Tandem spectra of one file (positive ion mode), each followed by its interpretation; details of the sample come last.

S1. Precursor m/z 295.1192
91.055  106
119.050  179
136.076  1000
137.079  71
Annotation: Formula candidates: C16H15N4O2+ (56% of fragment height). Top candidate: [M+H]+ of C16H14N4O2. Assuming C16H15N4O2+: main product ions: 119.050 C8H7O+, 91.055 C7H7+. Elutes at 2.2 min.

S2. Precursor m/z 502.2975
70.067  52
86.097  132 C5H12N+
110.070  105 C5H8N3+
116.073  54
155.083  55 C7H11N2O2+
157.099  56
158.094  51
173.092  82 C7H13N2O3+
175.119  307 C6H15N4O2+
185.090  59 C6H11N5O2+•
186.090  87 C10H10N4+•
187.106  323
187.143  87
197.091  90 C7H11N5O2+•
202.084  85 C8H8N7+
215.102  187 C9H15N2O4+
215.141  111 C13H17N3+•
244.129  53 C10H18N3O4+
271.173  107 C7H23N6O5+
282.177  59 C9H24N5O5+
288.204  60 C12H26N5O3+
302.173  51
310.183  66 C9H24N7O5+ (C12H16O2 lost)
372.220  58 C11H30N7O7+ (C10H10 lost)
458.269  68
499.340  66
500.344  62
502.300  1000 C21H40N7O7+ precursor
Annotation: Likely formula C21H39N7O7 ([M+H]+, ion C21H40N7O7+). This scan alone may not settle the call. Confidence 0.75. Elutes at 2.1 min.

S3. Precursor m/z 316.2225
70.067  74
72.082  768
84.042  73
84.081  104 C5H10N+
86.098  399
102.057  91
110.069  207
115.085  63
116.071  100 C5H10NO2+
118.088  57
120.082  124
129.105  100
130.088  126
136.075  122
140.072  61
147.114  97 C6H15N2O2+ (C9H15NO2 lost)
166.067  54
171.149  1000 C9H19N2O+ (C6H11NO3 lost)
172.150  71
173.132  164 C13H17+ (C2H13N3O4 lost)
175.120  223
183.114  82
199.144  59 C10H19N2O2+ (C5H11NO2 lost)
209.088  67
217.157  223 C13H19N3+•
240.129  89
252.091  59
269.123  73
Annotation: Likely formula C15H29N3O4 ([M+H]+, ion C15H30N3O4+). This scan alone may not settle the call. Confidence 0.91. Elutes at 2.2 min.

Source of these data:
Organism or sample type: Mus musculus
Mass spectrometer: impact
Sample: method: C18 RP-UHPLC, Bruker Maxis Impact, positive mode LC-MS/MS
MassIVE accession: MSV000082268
